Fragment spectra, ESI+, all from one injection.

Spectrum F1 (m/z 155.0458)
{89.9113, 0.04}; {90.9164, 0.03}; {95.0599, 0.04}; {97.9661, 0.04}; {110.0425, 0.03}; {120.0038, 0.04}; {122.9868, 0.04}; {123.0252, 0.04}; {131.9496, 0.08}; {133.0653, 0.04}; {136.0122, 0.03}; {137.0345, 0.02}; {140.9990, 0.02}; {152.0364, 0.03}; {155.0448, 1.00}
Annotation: Losses from the precursor: H2O to 137.0345. Low-mass fragments fit 95.0599 C5H7N2+. Observed at 46 s.

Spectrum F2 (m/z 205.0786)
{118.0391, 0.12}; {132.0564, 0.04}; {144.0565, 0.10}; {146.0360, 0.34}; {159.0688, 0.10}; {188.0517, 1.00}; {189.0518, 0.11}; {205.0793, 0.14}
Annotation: Losses from the precursor: NH3 to 188.0517. Observed at 55 s.

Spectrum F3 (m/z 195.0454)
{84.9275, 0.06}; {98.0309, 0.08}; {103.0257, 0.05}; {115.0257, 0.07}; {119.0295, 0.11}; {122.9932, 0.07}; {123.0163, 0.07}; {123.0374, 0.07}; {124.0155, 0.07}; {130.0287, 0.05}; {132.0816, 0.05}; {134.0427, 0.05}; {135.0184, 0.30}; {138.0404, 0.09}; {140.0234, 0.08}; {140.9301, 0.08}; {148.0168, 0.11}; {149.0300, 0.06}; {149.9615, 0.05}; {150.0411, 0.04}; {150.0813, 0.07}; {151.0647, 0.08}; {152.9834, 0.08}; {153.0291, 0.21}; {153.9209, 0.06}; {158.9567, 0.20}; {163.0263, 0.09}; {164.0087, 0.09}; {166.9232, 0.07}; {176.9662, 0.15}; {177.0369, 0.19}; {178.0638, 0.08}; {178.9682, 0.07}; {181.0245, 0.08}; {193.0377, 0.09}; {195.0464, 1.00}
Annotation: Low-mass fragments fit 132.0816 C9H10N+. Observed at 58 s.

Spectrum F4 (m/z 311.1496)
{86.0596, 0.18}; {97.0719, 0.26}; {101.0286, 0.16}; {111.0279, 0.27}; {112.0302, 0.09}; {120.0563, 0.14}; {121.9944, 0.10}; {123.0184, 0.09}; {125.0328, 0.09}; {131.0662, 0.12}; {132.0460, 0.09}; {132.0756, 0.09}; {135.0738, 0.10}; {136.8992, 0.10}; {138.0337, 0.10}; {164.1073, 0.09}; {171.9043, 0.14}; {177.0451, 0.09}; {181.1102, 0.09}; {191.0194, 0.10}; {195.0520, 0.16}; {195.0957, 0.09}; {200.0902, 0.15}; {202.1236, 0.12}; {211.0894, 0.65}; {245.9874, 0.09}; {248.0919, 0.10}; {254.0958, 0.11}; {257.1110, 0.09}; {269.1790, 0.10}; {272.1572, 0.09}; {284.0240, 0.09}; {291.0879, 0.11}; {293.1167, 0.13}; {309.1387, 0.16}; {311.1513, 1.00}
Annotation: Low-mass fragments fit 164.1073 C10H14NO+, 123.0184 C5H3N2O2+, 86.0596 C4H8NO+. Observed at 70 s.

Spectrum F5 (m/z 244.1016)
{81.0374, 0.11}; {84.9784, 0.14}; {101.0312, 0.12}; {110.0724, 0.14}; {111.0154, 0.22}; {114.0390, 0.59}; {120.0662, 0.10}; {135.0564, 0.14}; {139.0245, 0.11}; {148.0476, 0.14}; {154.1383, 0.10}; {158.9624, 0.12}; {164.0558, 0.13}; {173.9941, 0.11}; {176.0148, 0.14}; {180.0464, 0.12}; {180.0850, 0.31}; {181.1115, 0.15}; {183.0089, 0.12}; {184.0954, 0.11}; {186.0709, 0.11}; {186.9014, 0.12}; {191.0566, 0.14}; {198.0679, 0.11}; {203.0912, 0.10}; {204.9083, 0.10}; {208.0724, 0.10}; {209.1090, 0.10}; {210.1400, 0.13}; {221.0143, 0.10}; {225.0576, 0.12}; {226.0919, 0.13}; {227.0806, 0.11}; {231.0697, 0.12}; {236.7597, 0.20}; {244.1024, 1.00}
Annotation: Losses from the precursor: CH2O2 + H2O to 180.0850. Low-mass fragments fit 120.0662 C4H10NO3+. Observed at 75 s.

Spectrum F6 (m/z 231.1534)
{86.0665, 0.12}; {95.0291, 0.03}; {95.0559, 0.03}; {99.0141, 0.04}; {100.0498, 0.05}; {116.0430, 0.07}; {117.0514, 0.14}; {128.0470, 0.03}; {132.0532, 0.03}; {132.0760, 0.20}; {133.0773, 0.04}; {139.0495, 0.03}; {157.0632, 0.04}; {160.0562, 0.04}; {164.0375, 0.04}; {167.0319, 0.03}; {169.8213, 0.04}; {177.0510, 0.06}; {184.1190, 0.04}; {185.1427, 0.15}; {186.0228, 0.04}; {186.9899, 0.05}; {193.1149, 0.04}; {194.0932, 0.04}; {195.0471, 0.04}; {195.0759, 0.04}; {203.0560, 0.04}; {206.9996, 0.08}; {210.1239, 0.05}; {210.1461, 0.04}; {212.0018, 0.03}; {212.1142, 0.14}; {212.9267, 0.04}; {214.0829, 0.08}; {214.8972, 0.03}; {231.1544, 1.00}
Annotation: Not annotated. Observed at 77 s.

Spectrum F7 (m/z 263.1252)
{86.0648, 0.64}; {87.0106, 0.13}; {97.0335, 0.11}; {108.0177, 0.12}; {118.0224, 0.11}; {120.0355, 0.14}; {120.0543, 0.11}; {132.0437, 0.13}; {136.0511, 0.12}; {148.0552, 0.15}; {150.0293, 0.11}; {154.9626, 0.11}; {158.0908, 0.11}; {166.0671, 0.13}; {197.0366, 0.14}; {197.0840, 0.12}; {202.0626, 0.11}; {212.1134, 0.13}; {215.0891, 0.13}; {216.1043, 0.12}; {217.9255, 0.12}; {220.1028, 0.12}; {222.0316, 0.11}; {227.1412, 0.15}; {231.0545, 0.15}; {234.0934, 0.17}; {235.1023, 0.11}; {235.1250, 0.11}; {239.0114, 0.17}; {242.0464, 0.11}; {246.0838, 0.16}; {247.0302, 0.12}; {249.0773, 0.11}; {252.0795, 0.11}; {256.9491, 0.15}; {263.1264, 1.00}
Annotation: Low-mass fragments fit 150.0293 C6H4N3O2+. Observed at 80 s.

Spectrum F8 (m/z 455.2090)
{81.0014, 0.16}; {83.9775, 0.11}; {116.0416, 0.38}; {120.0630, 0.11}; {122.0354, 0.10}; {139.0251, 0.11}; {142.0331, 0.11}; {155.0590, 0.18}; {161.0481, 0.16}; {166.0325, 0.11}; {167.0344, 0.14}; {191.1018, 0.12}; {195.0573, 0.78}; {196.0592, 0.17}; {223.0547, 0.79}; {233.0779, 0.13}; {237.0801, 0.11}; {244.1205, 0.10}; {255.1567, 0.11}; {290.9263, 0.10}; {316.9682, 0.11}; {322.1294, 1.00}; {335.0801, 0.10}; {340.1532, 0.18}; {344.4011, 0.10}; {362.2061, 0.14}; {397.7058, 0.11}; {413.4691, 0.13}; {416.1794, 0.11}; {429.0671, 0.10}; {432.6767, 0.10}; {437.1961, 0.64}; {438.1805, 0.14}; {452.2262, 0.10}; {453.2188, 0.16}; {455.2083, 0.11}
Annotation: Losses from the precursor: NH3 to 438.1805, H2O to 437.1961. Observed at 105 s.

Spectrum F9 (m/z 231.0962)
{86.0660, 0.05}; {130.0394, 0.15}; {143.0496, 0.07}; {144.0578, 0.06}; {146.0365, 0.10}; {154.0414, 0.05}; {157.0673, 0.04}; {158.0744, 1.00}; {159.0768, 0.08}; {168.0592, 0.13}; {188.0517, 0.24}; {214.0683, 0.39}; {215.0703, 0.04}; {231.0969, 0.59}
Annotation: Losses from the precursor: NH3 to 214.0683. Observed at 111 s.

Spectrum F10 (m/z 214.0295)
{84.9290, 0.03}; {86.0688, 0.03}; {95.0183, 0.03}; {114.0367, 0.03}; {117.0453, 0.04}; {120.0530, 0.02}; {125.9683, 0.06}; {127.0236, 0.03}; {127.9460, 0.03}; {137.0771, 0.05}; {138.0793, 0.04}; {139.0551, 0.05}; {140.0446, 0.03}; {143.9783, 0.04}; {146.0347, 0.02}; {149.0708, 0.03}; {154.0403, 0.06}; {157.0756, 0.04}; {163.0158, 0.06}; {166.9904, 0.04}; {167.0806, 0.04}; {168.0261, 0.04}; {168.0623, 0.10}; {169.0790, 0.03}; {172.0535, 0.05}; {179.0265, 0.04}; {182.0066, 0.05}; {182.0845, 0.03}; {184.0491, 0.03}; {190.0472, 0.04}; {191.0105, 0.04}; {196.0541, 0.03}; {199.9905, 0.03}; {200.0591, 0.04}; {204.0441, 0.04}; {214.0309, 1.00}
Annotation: Low-mass fragments fit 139.0551 C11H7+. Observed at 126 s.

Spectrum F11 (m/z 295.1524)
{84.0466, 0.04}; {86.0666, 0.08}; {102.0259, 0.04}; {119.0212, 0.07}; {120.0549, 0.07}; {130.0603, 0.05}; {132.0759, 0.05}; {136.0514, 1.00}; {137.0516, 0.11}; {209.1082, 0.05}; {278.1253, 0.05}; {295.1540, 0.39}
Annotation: Low-mass fragments fit 120.0549 C6H6N3+. Formula candidates: C12H19N6O3+ (score 0.11, explains 53%). Observed at 140 s.

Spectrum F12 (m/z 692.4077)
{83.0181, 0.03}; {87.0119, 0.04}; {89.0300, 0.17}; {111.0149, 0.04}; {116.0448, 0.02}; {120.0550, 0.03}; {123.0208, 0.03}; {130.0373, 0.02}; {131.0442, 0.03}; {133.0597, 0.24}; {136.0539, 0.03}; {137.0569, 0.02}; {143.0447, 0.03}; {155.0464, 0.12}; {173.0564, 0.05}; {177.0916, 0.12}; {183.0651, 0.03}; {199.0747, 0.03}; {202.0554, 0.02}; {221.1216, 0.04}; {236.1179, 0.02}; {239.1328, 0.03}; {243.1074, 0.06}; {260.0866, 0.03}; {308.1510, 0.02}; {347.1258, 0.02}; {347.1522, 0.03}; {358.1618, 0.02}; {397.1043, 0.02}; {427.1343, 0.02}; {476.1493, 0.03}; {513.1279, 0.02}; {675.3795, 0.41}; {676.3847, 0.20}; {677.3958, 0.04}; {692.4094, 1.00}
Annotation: Losses from the precursor: NH3 to 675.3795. Low-mass fragments fit 143.0447 C5H7N2O3+, 120.0550 C6H6N3+. Observed at 172 s.

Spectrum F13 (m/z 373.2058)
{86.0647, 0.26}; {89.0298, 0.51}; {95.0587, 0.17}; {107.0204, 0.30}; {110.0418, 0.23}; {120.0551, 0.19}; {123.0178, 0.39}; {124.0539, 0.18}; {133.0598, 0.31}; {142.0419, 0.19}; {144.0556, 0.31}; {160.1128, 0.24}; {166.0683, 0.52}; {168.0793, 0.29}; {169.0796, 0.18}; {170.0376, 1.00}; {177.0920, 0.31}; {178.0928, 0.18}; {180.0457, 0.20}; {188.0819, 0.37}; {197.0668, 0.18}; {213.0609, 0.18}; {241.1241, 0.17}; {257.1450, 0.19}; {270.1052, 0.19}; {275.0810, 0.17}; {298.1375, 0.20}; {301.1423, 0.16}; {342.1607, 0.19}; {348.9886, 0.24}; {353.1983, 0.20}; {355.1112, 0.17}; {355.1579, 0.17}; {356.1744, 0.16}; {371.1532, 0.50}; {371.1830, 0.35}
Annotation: Losses from the precursor: HF to 353.1983, CH5N to 342.1607. Low-mass fragments fit 160.1128 C11H14N+, 144.0556 C8H6N3+, 120.0551 C6H6N3+. Observed at 182 s.

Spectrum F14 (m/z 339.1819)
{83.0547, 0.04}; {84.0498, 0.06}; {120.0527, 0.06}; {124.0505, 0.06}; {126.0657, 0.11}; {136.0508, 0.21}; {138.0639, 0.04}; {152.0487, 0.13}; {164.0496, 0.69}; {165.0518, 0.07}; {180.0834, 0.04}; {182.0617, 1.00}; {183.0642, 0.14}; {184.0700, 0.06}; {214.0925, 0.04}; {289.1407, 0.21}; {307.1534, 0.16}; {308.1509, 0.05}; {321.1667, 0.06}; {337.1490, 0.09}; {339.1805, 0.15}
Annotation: Losses from the precursor: CH4O to 307.1534. Low-mass fragments fit 126.0657 C5H8N3O+, 124.0505 C5H6N3O+. Observed at 182 s.

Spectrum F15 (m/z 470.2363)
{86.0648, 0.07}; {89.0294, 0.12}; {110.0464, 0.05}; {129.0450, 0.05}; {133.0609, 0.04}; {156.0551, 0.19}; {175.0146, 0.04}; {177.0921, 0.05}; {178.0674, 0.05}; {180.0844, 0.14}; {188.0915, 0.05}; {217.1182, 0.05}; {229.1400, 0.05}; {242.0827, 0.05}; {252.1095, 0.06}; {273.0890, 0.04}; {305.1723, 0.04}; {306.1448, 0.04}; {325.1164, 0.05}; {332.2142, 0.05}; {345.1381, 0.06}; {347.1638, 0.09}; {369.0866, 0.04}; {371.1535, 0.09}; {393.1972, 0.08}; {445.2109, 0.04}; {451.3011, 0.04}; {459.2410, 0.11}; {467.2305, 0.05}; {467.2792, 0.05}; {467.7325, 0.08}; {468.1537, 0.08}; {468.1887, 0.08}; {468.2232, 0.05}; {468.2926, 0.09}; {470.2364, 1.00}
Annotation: Low-mass fragments fit 156.0551 C9H6N3+, 129.0450 C8H5N2+. Observed at 190 s.

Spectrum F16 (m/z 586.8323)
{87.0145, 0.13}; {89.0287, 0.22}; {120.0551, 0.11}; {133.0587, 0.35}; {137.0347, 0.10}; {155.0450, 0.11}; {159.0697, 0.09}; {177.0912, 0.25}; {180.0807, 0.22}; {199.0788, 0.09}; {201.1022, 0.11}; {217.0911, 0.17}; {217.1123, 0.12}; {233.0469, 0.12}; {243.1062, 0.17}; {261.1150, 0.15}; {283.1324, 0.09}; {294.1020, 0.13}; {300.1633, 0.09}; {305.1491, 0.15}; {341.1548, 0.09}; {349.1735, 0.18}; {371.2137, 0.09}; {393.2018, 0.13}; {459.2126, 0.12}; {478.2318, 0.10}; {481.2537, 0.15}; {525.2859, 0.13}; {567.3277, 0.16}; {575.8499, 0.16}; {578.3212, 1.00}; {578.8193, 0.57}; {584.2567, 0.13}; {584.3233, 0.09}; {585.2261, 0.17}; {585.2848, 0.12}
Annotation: Low-mass fragments fit 155.0450 C6H7N2O3+, 120.0551 C6H6N3+. Observed at 191 s.

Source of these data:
Organism: Homo sapiens
MS platform: maXis
Treatment: storage in 100% ethanol
Material: feces on swab
Data set: 20200205 FecalKit LCMS Evaluation
Tags: fecal, swabs
Accession: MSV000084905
